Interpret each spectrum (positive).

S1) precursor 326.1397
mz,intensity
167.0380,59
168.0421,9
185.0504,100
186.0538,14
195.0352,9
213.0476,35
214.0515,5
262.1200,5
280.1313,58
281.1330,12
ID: Ion formula probably C19H20NO4+. Some main peaks are unassigned, so the spectrum may be mixed. It comes off at 278 s.

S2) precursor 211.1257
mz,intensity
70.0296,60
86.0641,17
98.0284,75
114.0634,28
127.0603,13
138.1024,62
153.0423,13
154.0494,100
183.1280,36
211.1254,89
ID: No annotation. It comes off at 278 s.

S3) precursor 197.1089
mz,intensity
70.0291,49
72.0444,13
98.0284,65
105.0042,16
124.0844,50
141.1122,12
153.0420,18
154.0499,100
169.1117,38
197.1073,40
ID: No annotation. It comes off at 282 s.

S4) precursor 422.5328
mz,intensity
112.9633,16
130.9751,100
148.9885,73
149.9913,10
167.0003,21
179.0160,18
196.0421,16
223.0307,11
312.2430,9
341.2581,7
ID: Reads as inorganic or metal-containing ion. A better scan would help confirm this. Confidence 0.78. It comes off at 300 s.

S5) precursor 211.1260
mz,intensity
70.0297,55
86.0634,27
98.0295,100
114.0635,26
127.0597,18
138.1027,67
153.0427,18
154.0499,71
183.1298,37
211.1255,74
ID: Precursor loses CO to 183.1298. It comes off at 313 s.

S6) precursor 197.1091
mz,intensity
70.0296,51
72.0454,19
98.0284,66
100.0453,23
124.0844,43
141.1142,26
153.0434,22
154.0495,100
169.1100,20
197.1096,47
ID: No confident match or formula. It comes off at 315 s.

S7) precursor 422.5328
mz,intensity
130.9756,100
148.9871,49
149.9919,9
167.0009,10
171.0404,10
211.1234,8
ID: Reads as inorganic or metal-containing ion. Confidence 0.80. It comes off at 330 s.

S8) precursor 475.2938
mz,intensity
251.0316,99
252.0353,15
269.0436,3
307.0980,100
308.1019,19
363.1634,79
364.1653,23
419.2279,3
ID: Ion formula probably C26H35N8O+. Another ion of the same compound would help confirm this. Some main peaks are unassigned, so the spectrum may be mixed. It comes off at 341 s.

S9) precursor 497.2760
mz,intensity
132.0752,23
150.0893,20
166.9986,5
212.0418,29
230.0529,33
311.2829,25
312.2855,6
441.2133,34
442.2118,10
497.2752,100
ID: Precursor loses C4H8 to 441.2133. Ion formula probably C27H37N4O5+. A better scan would help confirm this. It comes off at 343 s.

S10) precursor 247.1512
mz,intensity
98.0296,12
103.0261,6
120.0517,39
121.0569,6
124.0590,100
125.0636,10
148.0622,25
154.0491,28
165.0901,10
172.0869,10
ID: Not annotated. It comes off at 351 s.

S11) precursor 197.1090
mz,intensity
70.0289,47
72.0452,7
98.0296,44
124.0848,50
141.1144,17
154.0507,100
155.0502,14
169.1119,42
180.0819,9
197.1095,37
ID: No annotation. It comes off at 356 s.

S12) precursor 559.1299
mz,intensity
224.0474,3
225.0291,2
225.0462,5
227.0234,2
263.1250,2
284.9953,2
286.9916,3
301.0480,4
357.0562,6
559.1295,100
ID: Ion formula probably C26H25ClN6NaO3S+. A better scan would help confirm this. Confidence 0.69. It comes off at 372 s.
Possible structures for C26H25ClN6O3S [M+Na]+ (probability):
8% N#CCCN(C1CCCC1)S(=O)(=O)c1ccc(Nc2ncc3c(n2)-c2ccc(Cl)cc2NC(=O)C3)cc1
3% [C-]#[N+]CCN(C1CCCC1)S(=O)(=O)c1ccc(Nc2ncc3c(n2)-c2ccc(Cl)cc2NC(=O)C3)cc1
89% other

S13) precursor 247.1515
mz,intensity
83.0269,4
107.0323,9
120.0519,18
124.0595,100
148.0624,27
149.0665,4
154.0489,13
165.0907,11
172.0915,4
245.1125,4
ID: Unassigned. It comes off at 390 s.

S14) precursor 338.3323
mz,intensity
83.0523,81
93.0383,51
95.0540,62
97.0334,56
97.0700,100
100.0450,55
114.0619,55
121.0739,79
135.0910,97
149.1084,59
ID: No confident match or formula. It comes off at 406 s.

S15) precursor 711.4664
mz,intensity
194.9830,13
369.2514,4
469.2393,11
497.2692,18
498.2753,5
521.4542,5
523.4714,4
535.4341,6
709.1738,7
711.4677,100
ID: Precursor loses C6H8O6 to 535.4341. It comes off at 425 s.

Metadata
Organism or sample type: Micrococcus sp.
Instrument: impact HD
Preparation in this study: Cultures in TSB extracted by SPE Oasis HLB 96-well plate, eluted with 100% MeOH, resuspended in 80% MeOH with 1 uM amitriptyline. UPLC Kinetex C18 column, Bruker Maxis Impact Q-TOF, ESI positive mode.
Material: culture extract of skin isolate
Setting: human skin isolate
Medium: TSB
Extract: SPE HLB, 100% MeOH elution
Project: Human Skin Microbiome Isolates
